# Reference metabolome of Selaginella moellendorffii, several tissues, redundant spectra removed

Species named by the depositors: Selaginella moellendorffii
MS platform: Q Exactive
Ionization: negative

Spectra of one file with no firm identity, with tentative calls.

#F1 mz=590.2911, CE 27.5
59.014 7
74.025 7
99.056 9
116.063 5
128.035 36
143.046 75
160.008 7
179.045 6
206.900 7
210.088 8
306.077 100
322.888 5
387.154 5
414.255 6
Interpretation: Small ions: 143.046 C5H7N2O3-, 128.035 C5H6NO3-, 99.056 C4H7N2O-, 74.025 C2H4NO2-, 59.014 C2H3O2-.

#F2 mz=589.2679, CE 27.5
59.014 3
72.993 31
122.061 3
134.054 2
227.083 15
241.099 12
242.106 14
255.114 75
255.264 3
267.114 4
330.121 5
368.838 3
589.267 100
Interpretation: Tentative composition C32H37N4O7-.
Peak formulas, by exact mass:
m/z 589.267 C32H37N4O7- precursor
m/z 267.114 C16H15N2O2-
m/z 255.114 C15H15N2O2-
m/z 242.106 C14H14N2O2-•
m/z 241.099 C14H13N2O2-
m/z 227.083 C13H11N2O2-
m/z 72.993 C2HO3-
m/z 59.014 C2H3O2-
Chance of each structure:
CN(C)C(=O)c1cn(CC2(O)CCN(C(=O)c3ncoc3C3CC3)CC23CCCC3)c(=O)cc1-c1ccccc1 as [M+HCOO]-, p=0.17
COc1cccc(NC(=O)COc2ccccc2N(CC(=O)N(C)c2ccccc2)C(=O)CN(C)C(=O)OC(C)(C)C)c1 as [M-H]-, p=0.03
something else, p=0.80

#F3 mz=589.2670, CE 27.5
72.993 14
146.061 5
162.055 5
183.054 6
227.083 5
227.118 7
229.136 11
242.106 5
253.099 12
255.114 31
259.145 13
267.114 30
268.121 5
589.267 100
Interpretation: Tentative composition C32H37N4O7-.
Peak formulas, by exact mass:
m/z 589.267 C32H37N4O7- precursor
m/z 267.114 C16H15N2O2-
m/z 259.145 C15H19N2O2-
m/z 255.114 C15H15N2O2-
m/z 253.099 C15H13N2O2-
m/z 242.106 C14H14N2O2-•
m/z 229.136 C14H17N2O-
m/z 227.083 C13H11N2O2-
m/z 183.054 C8H9NO4-•
m/z 162.055 C7H6N4O-•
m/z 146.061 C9H8NO-
m/z 72.993 C2HO3-

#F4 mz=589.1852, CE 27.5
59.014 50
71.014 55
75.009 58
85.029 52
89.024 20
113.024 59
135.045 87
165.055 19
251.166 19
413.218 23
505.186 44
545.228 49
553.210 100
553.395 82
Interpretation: Tentative composition C30H34ClO10-.
Peak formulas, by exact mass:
m/z 553.210 C30H33O10-
m/z 505.186 C29H29O8-
m/z 251.166 C15H23O3-
m/z 135.045 C8H7O2-
m/z 113.024 C5H5O3-
m/z 89.024 C3H5O3-
m/z 85.029 C4H5O2-
m/z 75.009 C2H3O3-
m/z 71.014 C3H3O2-
m/z 59.014 C2H3O2-

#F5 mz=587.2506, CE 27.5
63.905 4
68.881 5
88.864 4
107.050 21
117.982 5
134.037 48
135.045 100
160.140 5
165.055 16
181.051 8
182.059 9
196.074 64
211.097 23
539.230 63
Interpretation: Tentative composition C31H39O11-.
Peak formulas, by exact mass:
m/z 539.230 C30H35O9-
m/z 211.097 C11H15O4-
m/z 196.074 C10H12O4-•
m/z 181.051 C9H9O4-
m/z 165.055 C9H9O3-
m/z 135.045 C8H7O2-
m/z 134.037 C8H6O2-•
m/z 107.050 C7H7O-

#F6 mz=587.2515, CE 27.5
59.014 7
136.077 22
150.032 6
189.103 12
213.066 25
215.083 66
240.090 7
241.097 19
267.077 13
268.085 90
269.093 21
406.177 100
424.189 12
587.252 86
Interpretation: Tentative composition C32H35N4O7-.
Peak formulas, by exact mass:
m/z 587.252 C32H35N4O7- precursor
m/z 424.189 C23H26N3O5-
m/z 406.177 C23H24N3O4-
m/z 269.093 C15H13N2O3-
m/z 268.085 C15H12N2O3-•
m/z 267.077 C15H11N2O3-
m/z 215.083 C12H11N2O2-
m/z 189.103 C11H13N2O-
m/z 150.032 C6H4N3O2-
m/z 136.077 C8H10NO-
m/z 59.014 C2H3O2-

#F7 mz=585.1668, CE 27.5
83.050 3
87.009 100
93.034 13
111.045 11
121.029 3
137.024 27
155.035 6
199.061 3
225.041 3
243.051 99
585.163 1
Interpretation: Tentative composition C22H33O18-.
Peak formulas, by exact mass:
m/z 585.163 C22H33O18- precursor
m/z 243.051 C10H11O7-
m/z 155.035 C7H7O4-
m/z 137.024 C7H5O3-
m/z 111.045 C6H7O2-
m/z 93.034 C6H5O-
m/z 87.009 C3H3O3-

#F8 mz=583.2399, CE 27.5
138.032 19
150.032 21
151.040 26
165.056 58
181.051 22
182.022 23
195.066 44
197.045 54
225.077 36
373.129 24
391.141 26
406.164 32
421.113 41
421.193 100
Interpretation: The ion is C28H39O13-.
Peak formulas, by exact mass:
m/z 406.164 C21H26O8-•
m/z 391.141 C20H23O8-
m/z 373.129 C20H21O7-
m/z 225.077 C11H13O5-
m/z 197.045 C9H9O5-
m/z 195.066 C10H11O4-
m/z 182.022 C8H6O5-•
m/z 181.051 C9H9O4-
m/z 165.056 C9H9O3-
m/z 151.040 C8H7O3-
m/z 150.032 C8H6O3-•
m/z 138.032 C7H6O3-•

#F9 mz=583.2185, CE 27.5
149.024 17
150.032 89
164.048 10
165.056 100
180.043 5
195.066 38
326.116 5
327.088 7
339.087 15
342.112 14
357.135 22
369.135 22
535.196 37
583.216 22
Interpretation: Tentatively buddlenol B, COc1cc(C(O)C(CO)Oc2c(OC)cc(C3Oc4c(OC)cc(C=CCO)cc4C3CO)cc2OC)ccc1O or a related isomer (C31H36O11, [M-H]-).
Peak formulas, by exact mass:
m/z 583.216 C31H35O11- precursor
m/z 369.135 C21H21O6-
m/z 357.135 C20H21O6-
m/z 342.112 C19H18O6-•
m/z 339.087 C19H15O6-
m/z 327.088 C18H15O6-
m/z 195.066 C10H11O4-
m/z 165.056 C9H9O3-
m/z 164.048 C9H8O3-•
m/z 150.032 C8H6O3-•
m/z 149.024 C8H5O3-
Chance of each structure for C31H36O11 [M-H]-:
buddlenol B, COc1cc(C(O)C(CO)Oc2c(OC)cc(C3Oc4c(OC)cc(C=CCO)cc4C3CO)cc2OC)ccc1O, p=0.35
Ficusesquilignan A, COc1cc(C(O)C(CO)Oc2ccc(C3OCC4C(c5cc(OC)c(O)c(OC)c5)OCC34)cc2OC)ccc1O, p=0.03
something else, p=0.62

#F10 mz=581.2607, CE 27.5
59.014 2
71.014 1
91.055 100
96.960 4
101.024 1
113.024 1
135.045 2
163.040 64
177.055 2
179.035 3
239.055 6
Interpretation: Tentative composition C29H41O12-.
Peak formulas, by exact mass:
m/z 163.040 C9H7O3-
m/z 91.055 C7H7-

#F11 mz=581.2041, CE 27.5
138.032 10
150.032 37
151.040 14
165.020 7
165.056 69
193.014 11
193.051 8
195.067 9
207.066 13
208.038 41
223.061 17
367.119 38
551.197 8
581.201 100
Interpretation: Tentative formulas, best first: C32H29N4O7- (95% of fragment height).

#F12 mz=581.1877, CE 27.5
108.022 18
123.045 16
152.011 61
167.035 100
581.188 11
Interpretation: Tentatively COc1cc(C(=O)OCC2(O)COC(OC3C(OCCc4ccc(O)cc4)OC(CO)C(O)C3O)C2O)ccc1O or a related isomer (C27H34O14, [M-H]-).
Peak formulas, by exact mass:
m/z 581.188 C27H33O14- precursor
m/z 167.035 C8H7O4-
m/z 152.011 C7H4O4-•
m/z 123.045 C7H7O2-
m/z 108.022 C6H4O2-•
Chance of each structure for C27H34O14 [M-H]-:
COc1cc(C(=O)OCC2(O)COC(OC3C(OCCc4ccc(O)cc4)OC(CO)C(O)C3O)C2O)ccc1O, p=0.37
something else, p=0.63

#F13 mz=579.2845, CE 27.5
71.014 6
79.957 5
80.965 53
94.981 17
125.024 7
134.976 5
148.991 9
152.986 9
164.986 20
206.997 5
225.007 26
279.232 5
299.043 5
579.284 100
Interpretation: Probably SQMG 18:2, C27H48O11S, as [M-H]-.
Peak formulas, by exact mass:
m/z 579.284 C27H47O11S- precursor
m/z 225.007 C6H9O7S-
m/z 206.997 C6H7O6S-
m/z 164.986 C4H5O5S-
m/z 152.986 C3H5O5S-
m/z 148.991 C4H5O4S-
m/z 134.976 C3H3O4S-
m/z 125.024 C6H5O3-
m/z 94.981 CH3O3S-
m/z 80.965 HO3S-
m/z 71.014 C3H3O2-

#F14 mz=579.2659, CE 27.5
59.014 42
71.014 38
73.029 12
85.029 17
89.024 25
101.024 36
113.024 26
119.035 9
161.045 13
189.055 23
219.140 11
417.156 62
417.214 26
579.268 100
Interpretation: Precursor loses C6H10O5 to 417.214. Small ions: 113.024 C5H5O3-, 101.024 C4H5O3-, 89.024 C3H5O3-, 85.029 C4H5O2-, 73.029 C3H5O2-, 71.014 C3H3O2-, 59.014 C2H3O2-. Possible markers: 113.024 (hexuronic acid or hexose fragment), 89.024 (lactate).

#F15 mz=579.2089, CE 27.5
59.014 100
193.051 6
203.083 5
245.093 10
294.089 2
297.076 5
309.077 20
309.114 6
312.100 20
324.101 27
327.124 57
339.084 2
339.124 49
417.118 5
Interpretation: Likely Dehydrodiconiferyl alcohol 4-O-beta-D-glucopyranoside, COc1cc(C2Oc3c(OC)cc(C=CCO)cc3C2CO)ccc1OC1OC(CO)C(O)C(O)C1O or a close isomer (C26H32O11, [M+CH3COO]-).
Peak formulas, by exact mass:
m/z 339.124 C20H19O5-
m/z 327.124 C19H19O5-
m/z 324.101 C19H16O5-•
m/z 312.100 C18H16O5-•
m/z 309.114 C19H17O4-
m/z 309.077 C18H13O5-
m/z 193.051 C10H9O4-
m/z 59.014 C2H3O2-
Chance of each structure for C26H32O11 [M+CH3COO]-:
Dehydrodiconiferyl alcohol 4-O-beta-D-glucopyranoside, COc1cc(C2Oc3c(OC)cc(C=CCO)cc3C2CO)ccc1OC1OC(CO)C(O)C(O)C1O, p=0.35
COc1cc(C2Oc3c(OC)cc(C=CCO)cc3C2COC2OC(CO)C(O)C(O)C2O)ccc1O, p=0.10
COc1cc(C2Oc3c(OC)cc(C=CCOC4OC(CO)C(O)C(O)C4O)cc3C2CO)ccc1O, p=0.10
COc1cc(C2Oc3c(OC)cc(C4(O)CC4)cc3C2CO)ccc1OC1OC(CO)C(O)C(O)C1O, p=0.04
something else, p=0.41

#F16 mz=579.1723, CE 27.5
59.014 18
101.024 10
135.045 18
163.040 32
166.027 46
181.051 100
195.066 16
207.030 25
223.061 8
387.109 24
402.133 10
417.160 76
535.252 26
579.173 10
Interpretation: Likely formula C27H32O14 ([M-H]-, ion C27H31O14-).
Peak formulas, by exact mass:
m/z 579.173 C27H31O14- precursor
m/z 402.133 C21H22O8-•
m/z 387.109 C20H19O8-
m/z 207.030 C10H7O5-
m/z 195.066 C10H11O4-
m/z 181.051 C9H9O4-
m/z 166.027 C8H6O4-•
m/z 163.040 C9H7O3-
m/z 135.045 C8H7O2-
m/z 101.024 C4H5O3-
m/z 59.014 C2H3O2-

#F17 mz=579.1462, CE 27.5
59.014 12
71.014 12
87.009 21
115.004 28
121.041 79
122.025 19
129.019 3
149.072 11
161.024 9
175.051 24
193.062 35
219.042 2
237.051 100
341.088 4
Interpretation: Small ions: 122.025 C6H4NO2-, 115.004 C4H3O4-, 87.009 C3H3O3-, 71.014 C3H3O2-, 59.014 C2H3O2-.

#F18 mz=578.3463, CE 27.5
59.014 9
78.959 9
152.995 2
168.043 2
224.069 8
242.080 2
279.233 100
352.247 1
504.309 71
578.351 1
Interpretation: A weak lead: LPC 18:2, C26H50NO7P, [M+CH3COO]-.
Peak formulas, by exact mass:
m/z 578.351 C28H53NO9P- precursor
m/z 504.309 C25H47NO7P-
m/z 279.233 C18H31O2-
m/z 224.069 C7H15NO5P-
m/z 78.959 O3P-
m/z 59.014 C2H3O2-

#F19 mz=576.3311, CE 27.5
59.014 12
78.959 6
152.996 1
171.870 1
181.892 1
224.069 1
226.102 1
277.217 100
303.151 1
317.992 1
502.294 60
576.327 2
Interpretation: Likely formula C26H48NO7P ([M+CH3COO]-, ion C28H51NO9P-). Likely class: Glycerophospholipids.
Peak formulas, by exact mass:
m/z 576.327 C28H51NO9P- precursor
m/z 502.294 C25H45NO7P-
m/z 277.217 C18H29O2-
m/z 78.959 O3P-
m/z 59.014 C2H3O2-

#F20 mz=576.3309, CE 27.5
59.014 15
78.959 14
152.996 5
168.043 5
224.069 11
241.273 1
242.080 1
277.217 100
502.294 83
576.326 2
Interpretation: Likely formula C26H48NO7P ([M+CH3COO]-, ion C28H51NO9P-).
Peak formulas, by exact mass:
m/z 576.326 C28H51NO9P- precursor
m/z 502.294 C25H45NO7P-
m/z 277.217 C18H29O2-
m/z 224.069 C7H15NO5P-
m/z 168.043 C4H11NO4P-
m/z 152.996 C3H6O5P-
m/z 78.959 O3P-
m/z 59.014 C2H3O2-

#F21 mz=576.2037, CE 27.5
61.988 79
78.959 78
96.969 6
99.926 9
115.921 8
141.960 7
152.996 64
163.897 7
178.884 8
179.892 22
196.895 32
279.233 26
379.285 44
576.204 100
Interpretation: Tentative formulas, best first: C25H39NO10PS- (53% of fragment height).

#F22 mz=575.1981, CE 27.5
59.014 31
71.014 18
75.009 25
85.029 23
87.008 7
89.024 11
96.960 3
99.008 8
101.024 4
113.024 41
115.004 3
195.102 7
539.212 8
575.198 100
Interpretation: Likely formula C25H36O15 ([M-H]-, ion C25H35O15-).
Peak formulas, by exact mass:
m/z 575.198 C25H35O15- precursor
m/z 195.102 C11H15O3-
m/z 115.004 C4H3O4-
m/z 113.024 C5H5O3-
m/z 101.024 C4H5O3-
m/z 99.008 C4H3O3-
m/z 89.024 C3H5O3-
m/z 87.008 C3H3O3-
m/z 85.029 C4H5O2-
m/z 75.009 C2H3O3-
m/z 71.014 C3H3O2-
m/z 59.014 C2H3O2-

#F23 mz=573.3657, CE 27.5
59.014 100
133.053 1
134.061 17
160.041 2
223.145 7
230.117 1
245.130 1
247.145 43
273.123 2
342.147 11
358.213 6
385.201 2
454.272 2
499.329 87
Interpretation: Tentative formulas, best first: C31H49N4O6- (96% of fragment height). Small ions: 59.014 C2H3O2-.

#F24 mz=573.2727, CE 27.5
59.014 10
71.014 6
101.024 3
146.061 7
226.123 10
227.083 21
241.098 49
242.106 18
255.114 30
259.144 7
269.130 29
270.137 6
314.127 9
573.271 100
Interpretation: Small ions: 101.024 C4H5O3-, 71.014 C3H3O2-, 59.014 C2H3O2-.

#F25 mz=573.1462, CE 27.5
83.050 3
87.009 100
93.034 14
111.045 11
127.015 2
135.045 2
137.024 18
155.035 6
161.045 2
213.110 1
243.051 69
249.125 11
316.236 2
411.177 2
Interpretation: Small ions: 111.045 C6H7O2-, 93.034 C6H5O-, 87.009 C3H3O3-.

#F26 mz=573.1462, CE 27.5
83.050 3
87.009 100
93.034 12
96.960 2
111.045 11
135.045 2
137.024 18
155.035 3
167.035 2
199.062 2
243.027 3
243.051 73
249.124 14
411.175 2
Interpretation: Small ions: 87.009 C3H3O3-.

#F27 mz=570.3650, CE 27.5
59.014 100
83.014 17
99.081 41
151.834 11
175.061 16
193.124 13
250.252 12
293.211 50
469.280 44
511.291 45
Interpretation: Precursor loses C3H9N to 511.291. Small ions: 99.081 C6H11O-, 83.014 C4H3O2-, 59.014 C2H3O2-.

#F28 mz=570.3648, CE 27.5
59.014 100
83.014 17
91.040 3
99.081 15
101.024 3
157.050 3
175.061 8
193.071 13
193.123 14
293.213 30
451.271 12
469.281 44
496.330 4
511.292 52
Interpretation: Tentative formulas, best first: C30H52NO9- (88% of fragment height). If C30H52NO9-: peaks explained: 511.292 C27H43O9-, 496.330 C27H46NO7-, 469.281 C25H41O8-, 451.271 C25H39O7-, 293.213 C18H29O3-, 193.123 C12H17O2-, 193.071 C7H13O6-, 175.061 C7H11O5-, 99.081 C6H11O-, 83.014 C4H3O2-, 59.014 C2H3O2-. Precursor loses C3H9N to 511.292.

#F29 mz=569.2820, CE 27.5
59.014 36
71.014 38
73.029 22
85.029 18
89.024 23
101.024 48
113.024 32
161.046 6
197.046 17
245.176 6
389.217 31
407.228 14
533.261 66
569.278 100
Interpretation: Precursor loses 2 H2O to 533.261. Small ions: 113.024 C5H5O3-, 101.024 C4H5O3-, 89.024 C3H5O3-, 85.029 C4H5O2-, 73.029 C3H5O2-, 71.014 C3H3O2-, 59.014 C2H3O2-. Possible markers: 113.024 (hexuronic acid or hexose fragment), 89.024 (lactate).
